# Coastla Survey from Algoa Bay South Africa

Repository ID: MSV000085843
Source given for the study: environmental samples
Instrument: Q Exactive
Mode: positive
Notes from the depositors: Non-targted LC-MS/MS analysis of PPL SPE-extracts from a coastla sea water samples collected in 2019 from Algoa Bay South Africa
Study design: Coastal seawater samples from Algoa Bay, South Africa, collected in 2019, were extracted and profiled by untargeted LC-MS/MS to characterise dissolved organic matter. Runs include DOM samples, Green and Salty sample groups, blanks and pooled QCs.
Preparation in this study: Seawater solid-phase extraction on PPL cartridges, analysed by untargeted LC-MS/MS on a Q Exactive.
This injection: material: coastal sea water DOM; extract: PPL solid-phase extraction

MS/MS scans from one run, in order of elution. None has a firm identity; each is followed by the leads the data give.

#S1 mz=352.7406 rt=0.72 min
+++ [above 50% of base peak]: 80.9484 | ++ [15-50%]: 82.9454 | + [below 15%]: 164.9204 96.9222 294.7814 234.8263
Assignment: Reads as inorganic or metal-containing ion. Estimated probability 0.80.

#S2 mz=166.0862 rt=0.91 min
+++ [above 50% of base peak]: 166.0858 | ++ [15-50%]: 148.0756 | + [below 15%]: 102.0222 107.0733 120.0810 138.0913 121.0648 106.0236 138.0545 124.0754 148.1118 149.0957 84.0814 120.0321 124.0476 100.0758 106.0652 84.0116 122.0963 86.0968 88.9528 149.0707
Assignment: Likely formula C9H11NO2 ([M+H]+, ion C9H12NO2+). Estimated probability 0.84.
Peak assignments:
- 84.0814 C5H10N+ (C4H2O2 lost)
- 100.0758 C5H10NO+ (C4H2O lost)
- 106.0652 C7H8N+ (C2H4O2 lost)
- 107.0733 C7H9N+•
- 120.0810 C8H10N+ (CH2O2 lost)
- 121.0648 C8H9O+ (CH3NO lost)
- 122.0963 C8H12N+ (CO2 lost)
- 124.0754 C7H10NO+ (C2H2O lost)
- 138.0545 C7H8NO2+ (C2H4 lost)
- 138.0913 C8H12NO+ (CO lost)
- 148.0756 C9H10NO+ (H2O lost)
- 166.0858 C9H12NO2+ (precursor)

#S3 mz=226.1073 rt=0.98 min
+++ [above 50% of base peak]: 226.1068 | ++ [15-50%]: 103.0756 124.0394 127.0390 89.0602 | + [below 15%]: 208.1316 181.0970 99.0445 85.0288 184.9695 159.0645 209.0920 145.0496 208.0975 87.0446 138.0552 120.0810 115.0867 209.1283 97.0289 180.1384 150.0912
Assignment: Neutral losses: H2O to 208.0975. Formula candidates: C11H16NO4+ (66% of fragment height). Top candidate: [M+H]+ of C11H15NO4. Assuming C11H16NO4+: fragment formulas: 208.0975 C11H14NO3+, 150.0912 C9H12NO+, 145.0496 C6H9O4+, 138.0552 C7H8NO2+, 127.0390 C6H7O3+, 124.0394 C6H6NO2+, 120.0810 C8H10N+, 103.0756 C5H11O2+, 99.0445 C5H7O2+, 97.0289 C5H5O2+, 89.0602 C4H9O2+, 87.0446 C4H7O2+, 85.0288 C4H5O2+.

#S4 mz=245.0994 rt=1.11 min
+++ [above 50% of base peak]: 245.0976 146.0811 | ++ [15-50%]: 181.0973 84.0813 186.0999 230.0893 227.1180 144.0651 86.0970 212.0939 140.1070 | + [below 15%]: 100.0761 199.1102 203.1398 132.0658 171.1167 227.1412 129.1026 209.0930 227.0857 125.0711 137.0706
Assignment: Fragments with one fitting formula: 171.1167 C13H15+, 140.1070 C8H14NO+, 129.1026 C6H13N2O+, 125.0711 C6H9N2O+, 100.0761 C5H10NO+.

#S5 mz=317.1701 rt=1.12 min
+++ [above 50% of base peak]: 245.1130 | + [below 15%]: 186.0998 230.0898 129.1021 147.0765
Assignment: Likely formula C14H24N2O6 ([M+H]+, ion C14H25N2O6+). Likely class: Carboxylic acids and derivatives. Estimated probability 0.72.
Peak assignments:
- 129.1021 C6H13N2O+
- 245.1130 C10H17N2O5+ (C4H8O lost)

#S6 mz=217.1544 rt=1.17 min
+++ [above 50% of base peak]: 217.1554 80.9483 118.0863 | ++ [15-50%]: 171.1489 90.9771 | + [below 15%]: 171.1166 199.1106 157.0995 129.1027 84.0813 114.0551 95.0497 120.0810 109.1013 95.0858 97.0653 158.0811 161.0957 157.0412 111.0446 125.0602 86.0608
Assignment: Likely formula C10H20N2O3 ([M+H]+, ion C10H21N2O3+). Likely class: Carboxylic acids and derivatives. Estimated probability 0.80.
Peak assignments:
- 84.0813 C5H10N+
- 86.0608 C4H8NO+
- 95.0497 C6H7O+
- 95.0858 C7H11+
- 97.0653 C6H9O+
- 109.1013 C8H13+
- 111.0446 C6H7O2+
- 114.0551 C5H8NO2+
- 118.0863 C5H12NO2+ (C5H9NO lost)
- 120.0810 C8H10N+ (C2H11NO3 lost)
- 125.0602 C7H9O2+ (C3H12N2O lost)
- 129.1027 C6H13N2O+ (C4H8O2 lost)
- 158.0811 C7H12NO3+ (C3H9N lost)
- 171.1489 C9H19N2O+ (CH2O2 lost)
- 217.1554 C10H21N2O3+ (precursor)

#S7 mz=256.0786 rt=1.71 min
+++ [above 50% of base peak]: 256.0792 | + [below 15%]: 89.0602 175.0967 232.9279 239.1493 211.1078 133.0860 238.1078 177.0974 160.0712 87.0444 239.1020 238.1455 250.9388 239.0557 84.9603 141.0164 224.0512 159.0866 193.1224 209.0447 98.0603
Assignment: Fragments with one fitting formula: 133.0860 C6H13O3+, 98.0603 C5H8NO+, 89.0602 C4H9O2+, 87.0444 C4H7O2+. Possible markers: 133.0860 (polyethylene glycol unit), 89.0602 (polyethylene glycol unit).

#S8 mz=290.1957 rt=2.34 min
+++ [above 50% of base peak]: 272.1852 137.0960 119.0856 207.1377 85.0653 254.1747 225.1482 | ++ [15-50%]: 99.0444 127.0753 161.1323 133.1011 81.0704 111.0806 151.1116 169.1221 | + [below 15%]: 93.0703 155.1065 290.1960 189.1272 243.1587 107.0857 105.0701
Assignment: The ion is C14H28NO5+. Estimated probability 0.99.
Peak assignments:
- 81.0704 C6H9+
- 85.0653 C5H9O+
- 93.0703 C7H9+
- 99.0444 C5H7O2+
- 105.0701 C8H9+
- 107.0857 C8H11+
- 111.0806 C7H11O+
- 119.0856 C9H11+
- 127.0753 C7H11O2+
- 133.1011 C10H13+
- 137.0960 C9H13O+
- 151.1116 C10H15O+
- 155.1065 C9H15O2+
- 161.1323 C12H17+
- 169.1221 C10H17O2+
- 189.1272 C13H17O+
- 207.1377 C13H19O2+ (CH9NO3 lost)
- 225.1482 C13H21O3+ (CH7NO2 lost)
- 243.1587 C13H23O4+ (CH5NO lost)
- 254.1747 C14H24NO3+ (2 H2O lost)
- 290.1960 C14H28NO5+ (precursor)
